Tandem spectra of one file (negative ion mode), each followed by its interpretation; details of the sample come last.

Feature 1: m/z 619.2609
(135.0453,1.00) [C8H7O2-] (59.0138,0.83) [C2H3O2-] (179.0351,0.70) [C9H7O4-] (163.0402,0.59) [C9H7O3-] (119.0502,0.48) [C8H7O-]
(71.0138,0.43) [C3H3O2-] (89.0244,0.31) [C3H5O3-] (161.0244,0.30) [C9H5O3-] (293.0305,0.24) [C13H9O8-] (112.9881,0.23) [C4HO4-]
(113.0245,0.22) [C5H5O3-] (181.0505,0.22) [C9H9O4-] (101.0244,0.21) [C4H5O3-] (87.0088,0.21) [C3H3O3-]
ID: Ion formula probably C28H43O15-. Estimated probability 0.79. Collision energy 27.5.

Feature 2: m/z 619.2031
(371.1496,1.00) (149.0092,0.69) [C4H5O6-] (59.0138,0.40) [C2H3O2-] (135.0454,0.32) [C8H7O2-] (149.0610,0.29) [C9H9O2-]
(219.1028,0.25) [C13H15O3-] (150.0322,0.24) [C8H6O3-•] (443.2420,0.24) (87.0088,0.23) [C3H3O3-] (575.2157,0.22) [C29H35O12- loss of CO2]
(283.1332,0.18) (301.1443,0.17) (71.0138,0.11) [C3H3O2-] (193.0863,0.11)
ID: Likely formula C30H36O14 ([M-H]-, ion C30H35O14-). Estimated probability 0.95. Collision energy 27.5.

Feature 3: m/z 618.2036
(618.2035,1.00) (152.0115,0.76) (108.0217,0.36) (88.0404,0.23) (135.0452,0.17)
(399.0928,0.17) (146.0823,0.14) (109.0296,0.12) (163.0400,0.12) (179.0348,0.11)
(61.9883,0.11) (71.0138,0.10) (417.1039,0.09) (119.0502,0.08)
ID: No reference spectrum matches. No formula scored well. Small ions: 146.0823 C6H12NO3-, 119.0502 C8H7O-, 109.0296 C6H5O2-, 88.0404 C3H6NO2-, 71.0138 C3H3O2-. Collision energy 27.5.

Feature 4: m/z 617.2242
(355.1549,1.00) (112.9881,0.47) [C4HO4-] (203.1078,0.44) [C13H15O2-] (517.2079,0.32) [C27H33O10- loss of C4H4O3] (227.1286,0.24) [C12H19O4-]
(183.1390,0.19) [C11H19O2-] (150.0323,0.19) [C8H6O3-•] (177.0921,0.14) [C11H13O2-] (165.0557,0.12) [C9H9O3-] (189.0919,0.10) [C12H13O2-]
(356.1578,0.09) (59.0138,0.06) [C2H3O2-] (134.0378,0.06) (165.1280,0.06) [C11H17O-]
ID: Ion formula probably C31H37O13-. Estimated probability 0.59. Collision energy 27.5.

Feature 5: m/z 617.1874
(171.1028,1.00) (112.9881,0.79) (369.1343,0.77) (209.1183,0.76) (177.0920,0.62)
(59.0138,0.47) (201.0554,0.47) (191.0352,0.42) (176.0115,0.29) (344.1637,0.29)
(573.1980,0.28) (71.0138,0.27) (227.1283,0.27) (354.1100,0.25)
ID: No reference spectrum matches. No formula scored well. Mass differences fit CO2 to 573.1980. Small ions: 171.1028 C9H15O3-, 71.0138 C3H3O2-, 59.0138 C2H3O2-. Collision energy 27.5.

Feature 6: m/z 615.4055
(615.4052,1.00) [C40H55O5- (precursor)] (57.0345,0.32) [C3H5O-] (597.3926,0.27) (557.3636,0.20) [C37H49O4- loss of C3H6O] (83.0502,0.12) [C5H7O-]
(579.3934,0.11) (61.9883,0.10) (59.0138,0.09) [C2H3O2-] (539.3530,0.09) [C37H47O3- loss of C3H8O2] (255.2330,0.08) [C16H31O2-]
(149.0972,0.06) [C10H13O-] (107.0503,0.06) [C7H7O-] (323.0981,0.05) (215.1432,0.05)
ID: Ion formula probably C40H55O5-. Estimated probability 0.83. Collision energy 27.5.

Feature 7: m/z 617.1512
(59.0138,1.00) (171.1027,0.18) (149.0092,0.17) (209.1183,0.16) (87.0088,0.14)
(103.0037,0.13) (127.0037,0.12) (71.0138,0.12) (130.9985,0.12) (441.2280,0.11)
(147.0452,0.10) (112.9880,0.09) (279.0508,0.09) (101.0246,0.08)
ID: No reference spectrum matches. No formula scored well. Small ions: 171.1027 C9H15O3-, 127.0037 C5H3O4-, 103.0037 C3H3O4-, 101.0246 C4H5O3-, 87.0088 C3H3O3-, 71.0138 C3H3O2-, 59.0138 C2H3O2-. Collision energy 27.5.

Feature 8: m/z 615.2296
(174.0170,1.00) [C6H6O6-•] (156.0065,0.48) [C6H4O5-•] (113.9959,0.36) [C4H2O4-•] (59.0138,0.31) [C2H3O2-] (71.0138,0.24) [C3H3O2-]
(61.9883,0.19) (115.0039,0.18) [C4H3O4-] (73.0294,0.14) [C3H5O2-] (101.0246,0.13) [C4H5O3-] (135.0452,0.12) [C8H7O2-]
(111.0089,0.11) [C5H3O3-] (511.2173,0.11) (87.0087,0.09) [C3H3O3-] (179.0348,0.08) [C9H7O4-]
ID: Ion formula probably C28H39O15-. Estimated probability 0.77. Collision energy 27.5.

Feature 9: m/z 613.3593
(59.0138,1.00) [C2H3O2-] (309.2071,0.91) [C18H29O4-] (291.1973,0.32) [C18H27O3-] (89.0247,0.11) [C3H5O3-] (71.0138,0.08) [C3H3O2-]
(113.0245,0.07) [C5H5O3-] (61.9882,0.07) (101.0242,0.06) [C4H5O3-] (310.2109,0.06) (119.0352,0.05) [C4H7O4-]
(97.0297,0.05) [C5H5O2-] (247.2057,0.05) (333.2050,0.04) (292.1991,0.04)
ID: Ion formula probably C32H53O11-. Estimated probability 0.79. Collision energy 27.5.

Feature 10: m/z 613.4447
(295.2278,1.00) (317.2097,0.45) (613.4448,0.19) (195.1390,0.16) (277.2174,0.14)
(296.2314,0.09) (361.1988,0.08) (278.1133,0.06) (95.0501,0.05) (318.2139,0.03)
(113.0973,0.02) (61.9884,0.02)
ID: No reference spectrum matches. Tentative formulas, best first: C33H61N2O8- (score 0.15, explains 84%). Small ions: 95.0501 C6H7O-. Collision energy 27.5.

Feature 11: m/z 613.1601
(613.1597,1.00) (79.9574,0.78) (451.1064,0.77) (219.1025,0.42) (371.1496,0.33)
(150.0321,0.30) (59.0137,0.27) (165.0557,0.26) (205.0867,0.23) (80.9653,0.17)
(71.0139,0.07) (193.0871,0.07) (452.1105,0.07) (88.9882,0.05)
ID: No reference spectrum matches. No formula scored well. Small ions: 71.0139 C3H3O2-, 59.0137 C2H3O2-. Collision energy 27.5.

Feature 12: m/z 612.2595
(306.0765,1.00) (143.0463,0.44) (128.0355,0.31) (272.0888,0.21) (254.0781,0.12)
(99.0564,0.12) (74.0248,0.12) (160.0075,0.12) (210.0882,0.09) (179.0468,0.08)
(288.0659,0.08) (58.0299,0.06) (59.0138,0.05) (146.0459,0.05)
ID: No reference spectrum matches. No formula scored well. Small ions: 143.0463 C5H7N2O3-, 128.0355 C5H6NO3-, 99.0564 C4H7N2O-, 74.0248 C2H4NO2-, 58.0299 C2H4NO-. Collision energy 27.5.

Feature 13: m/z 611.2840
(611.2842,1.00) [C27H48O13P- (precursor)] (152.9960,0.64) [C3H6O5P-] (295.2280,0.57) [C18H31O3-] (78.9591,0.54) [O3P-] (241.0120,0.21) [C6H10O8P-]
(195.1391,0.17) [C12H19O2-] (277.2172,0.14) [C18H29O2-] (315.0490,0.09) [C9H16O10P-] (96.9697,0.09) [H2O4P-] (223.0015,0.06) [C6H8O7P-]
(296.2318,0.05) (59.0138,0.04) [C2H3O2-] (134.0615,0.03) (333.0603,0.02)
ID: Likely the lipid PI 18:1 (C27H49O13P, [M-H]-). Estimated probability 0.72. Collision energy 27.5.

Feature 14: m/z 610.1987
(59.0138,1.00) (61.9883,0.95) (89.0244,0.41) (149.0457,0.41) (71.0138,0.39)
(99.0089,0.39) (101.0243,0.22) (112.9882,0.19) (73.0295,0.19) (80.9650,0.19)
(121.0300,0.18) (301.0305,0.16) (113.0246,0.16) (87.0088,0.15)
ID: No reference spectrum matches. No formula scored well. Small ions: 149.0457 C5H9O5-, 113.0246 C5H5O3-, 101.0243 C4H5O3-, 99.0089 C4H3O3-, 89.0244 C3H5O3-, 87.0088 C3H3O3-, 73.0295 C3H5O2-, 71.0138 C3H3O2-, 59.0138 C2H3O2-. Collision energy 27.5.

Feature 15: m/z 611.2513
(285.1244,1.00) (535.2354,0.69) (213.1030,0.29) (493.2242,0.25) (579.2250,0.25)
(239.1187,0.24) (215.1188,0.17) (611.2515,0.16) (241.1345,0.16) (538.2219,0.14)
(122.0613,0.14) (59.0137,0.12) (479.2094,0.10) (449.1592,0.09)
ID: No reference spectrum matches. No formula scored well. Mass differences fit C5H8O4 to 479.2094. Small ions: 122.0613 C7H8NO-, 59.0137 C2H3O2-. Collision energy 27.5.

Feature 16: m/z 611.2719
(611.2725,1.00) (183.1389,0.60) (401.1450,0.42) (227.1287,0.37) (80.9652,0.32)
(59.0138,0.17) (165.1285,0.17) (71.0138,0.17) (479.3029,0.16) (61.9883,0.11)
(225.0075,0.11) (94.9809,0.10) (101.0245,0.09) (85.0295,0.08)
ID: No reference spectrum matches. No formula scored well. Small ions: 165.1285 C11H17O-, 101.0245 C4H5O3-, 85.0295 C4H5O2-, 71.0138 C3H3O2-, 59.0138 C2H3O2-. Collision energy 27.5.

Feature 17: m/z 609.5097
(279.2328,1.00) [C18H31O2-] (78.9592,0.22) (116.9290,0.14) (115.9207,0.11) (546.2290,0.10)
(489.2513,0.09) (507.3758,0.09) (61.9883,0.09) (271.0292,0.08)
ID: Ion formula probably C37H69O6-. Collision energy 27.5.

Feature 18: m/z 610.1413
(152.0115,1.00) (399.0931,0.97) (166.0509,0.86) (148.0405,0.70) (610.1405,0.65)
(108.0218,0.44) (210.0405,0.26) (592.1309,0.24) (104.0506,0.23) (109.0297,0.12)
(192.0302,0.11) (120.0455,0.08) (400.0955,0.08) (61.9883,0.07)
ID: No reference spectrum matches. No formula scored well. Small ions: 148.0405 C8H6NO2-, 120.0455 C7H6NO-, 109.0297 C6H5O2-, 104.0506 C7H6N-. Collision energy 27.5.

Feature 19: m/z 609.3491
(59.0138,1.00) [C2H3O2-] (505.3386,0.47) [C26H49O9- loss of C3H4O4] (300.0273,0.40) (405.1555,0.32) (329.1032,0.29) [C18H17O6-]
(177.0556,0.29) [C10H9O3-] (203.0352,0.28) [C11H7O4-] (271.0248,0.27) (135.0455,0.27) [C8H7O2-] (71.0138,0.25) [C3H3O2-]
(149.0609,0.23) [C9H9O2-] (301.0345,0.15) (221.0457,0.15) [C11H9O5-] (101.0246,0.15) [C4H5O3-]
ID: Ion formula probably C29H53O13-. Estimated probability 0.51. Collision energy 27.5.

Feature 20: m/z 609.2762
(59.0138,1.00) [C2H3O2-] (549.2552,0.90) [C25H41O13- loss of C2H4O2] (71.0139,0.54) [C3H3O2-] (89.0245,0.54) [C3H5O3-] (101.0245,0.38) [C4H5O3-]
(113.0245,0.29) [C5H5O3-] (119.0349,0.27) [C4H7O4-] (145.0619,0.26) (179.0560,0.24) [C6H11O6-] (300.0271,0.20)
(149.0094,0.15) [C4H5O6-] (271.0247,0.13) (85.0296,0.12) [C4H5O2-] (146.0457,0.12)
ID: Likely formula C25H42O13 ([M+CH3COO]-, ion C27H45O15-). Estimated probability 0.79. Collision energy 27.5.

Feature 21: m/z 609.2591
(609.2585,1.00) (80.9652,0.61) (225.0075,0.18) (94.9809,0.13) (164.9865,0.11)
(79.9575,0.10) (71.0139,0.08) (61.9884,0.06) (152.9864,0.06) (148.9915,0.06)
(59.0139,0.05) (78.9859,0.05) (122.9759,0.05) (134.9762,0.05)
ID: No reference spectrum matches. Tentative formulas, best first: C27H45O13S- (score 0.10, explains 95%). Small ions: 71.0139 C3H3O2-, 59.0139 C2H3O2-. Collision energy 27.5.

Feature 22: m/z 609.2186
(300.0276,1.00) [C15H8O7-•] (271.0247,0.56) (59.0138,0.53) [C2H3O2-] (301.0336,0.40) (255.0297,0.26)
(505.2094,0.24) [C26H33O10- loss of C3H4O4] (71.0139,0.20) [C3H3O2-] (135.0456,0.19) [C8H7O2-] (61.9883,0.18) (151.0035,0.15)
(203.0348,0.15) [C11H7O4-] (361.1655,0.15) (150.0326,0.12) [C8H6O3-•] (85.0295,0.12) [C4H5O2-]
ID: Ion formula probably C29H37O14-. Estimated probability 0.82. Collision energy 27.5.

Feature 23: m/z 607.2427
(607.2432,1.00) [C27H43O13S- (precursor)] (80.9652,0.55) [HO3S-] (225.0072,0.14) [C6H9O7S-] (79.9574,0.12) (94.9809,0.12) [CH3O3S-]
(164.9863,0.11) [C4H5O5S-] (71.0139,0.06) [C3H3O2-] (152.9862,0.06) [C3H5O5S-] (78.9860,0.05) [CH3O2S-] (148.9914,0.05) [C4H5O4S-]
(122.9759,0.05) [C2H3O4S-] (134.9758,0.04) [C3H3O4S-] (59.0138,0.03) [C2H3O2-] (85.0295,0.03) [C4H5O2-]
ID: Ion formula probably C27H43O13S-. Estimated probability 0.63. Collision energy 27.5.

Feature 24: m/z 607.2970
(475.2911,1.00) [C24H43O9- loss of C4H4O5] (59.0138,0.39) [C2H3O2-] (71.0138,0.19) [C3H3O2-] (295.2277,0.12) (89.0245,0.11) [C3H5O3-]
(87.0088,0.11) [C3H3O3-] (101.0244,0.10) [C4H5O3-] (476.2932,0.09) (463.2563,0.07) [C22H39O10- loss of C6H8O4] (113.0245,0.07) [C5H5O3-]
(505.2648,0.05) (85.0296,0.05) [C4H5O2-] (299.0201,0.04) (112.9882,0.04) [C4HO4-]
ID: Ion formula probably C28H47O14-. Estimated probability 0.80. Collision energy 27.5.

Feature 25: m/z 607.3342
(563.3436,1.00) [C28H51O11- loss of CO2] (359.2804,0.94) [C20H39O5-] (59.0139,0.47) [C2H3O2-] (521.3336,0.23) [C26H49O10- loss of C3H2O3] (121.0295,0.21) [C7H5O2-]
(71.0139,0.17) [C3H3O2-] (101.0246,0.10) [C4H5O3-] (85.0296,0.10) [C4H5O2-] (209.1180,0.09) [C12H17O3-] (87.0089,0.09) [C3H3O3-]
(112.9882,0.09) [C4HO4-] (209.0821,0.09) [C11H13O4-] (564.3448,0.09) (61.9883,0.08)
ID: Likely formula C29H52O13 ([M-H]-, ion C29H51O13-). Estimated probability 0.80. Collision energy 27.5.

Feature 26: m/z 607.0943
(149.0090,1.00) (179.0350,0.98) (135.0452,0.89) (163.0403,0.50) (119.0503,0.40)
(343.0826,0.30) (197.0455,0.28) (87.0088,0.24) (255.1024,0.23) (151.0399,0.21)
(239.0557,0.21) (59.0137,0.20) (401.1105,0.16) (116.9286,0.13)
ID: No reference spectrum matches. No formula scored well. Small ions: 119.0503 C8H7O-, 87.0088 C3H3O3-, 59.0137 C2H3O2-. Collision energy 27.5.

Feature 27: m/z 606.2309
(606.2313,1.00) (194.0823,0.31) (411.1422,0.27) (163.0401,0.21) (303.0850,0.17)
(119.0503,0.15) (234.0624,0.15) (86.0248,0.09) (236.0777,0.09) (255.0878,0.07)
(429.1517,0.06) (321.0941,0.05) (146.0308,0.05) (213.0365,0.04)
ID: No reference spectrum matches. Tentative formulas, best first: C28H36N3O12- (score 0.48, explains 84%). Small ions: 86.0248 C3H4NO2-. Collision energy 27.5.

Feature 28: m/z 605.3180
(309.2068,1.00) (59.0138,0.61) [C2H3O2-] (253.0927,0.53) [C9H17O8-] (291.1965,0.40) [C18H27O3-] (71.0137,0.21) [C3H3O2-]
(101.0243,0.20) [C4H5O3-] (61.9882,0.18) (112.9880,0.17) [C4HO4-] (197.1179,0.15) [C11H17O3-] (199.0398,0.14) [C12H7O3-]
(89.0244,0.13) [C3H5O3-] (200.0475,0.12) [C12H8O3-•] (161.0457,0.11) [C6H9O5-] (113.0248,0.11) [C5H5O3-]
ID: Ion formula C29H49O13-; adduct and structure open. Estimated probability 0.97. Collision energy 27.5.

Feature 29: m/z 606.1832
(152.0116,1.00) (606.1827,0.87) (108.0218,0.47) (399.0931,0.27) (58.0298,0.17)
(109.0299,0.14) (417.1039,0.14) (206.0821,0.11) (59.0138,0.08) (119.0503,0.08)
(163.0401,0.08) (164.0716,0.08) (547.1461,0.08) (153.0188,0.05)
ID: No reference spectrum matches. No formula scored well. Small ions: 119.0503 C8H7O-, 109.0299 C6H5O2-, 59.0138 C2H3O2-, 58.0298 C2H4NO-. Collision energy 27.5.

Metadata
Organism listed for the study: Pterocarpus macrocarpus
MS platform: Q Exactive
Study: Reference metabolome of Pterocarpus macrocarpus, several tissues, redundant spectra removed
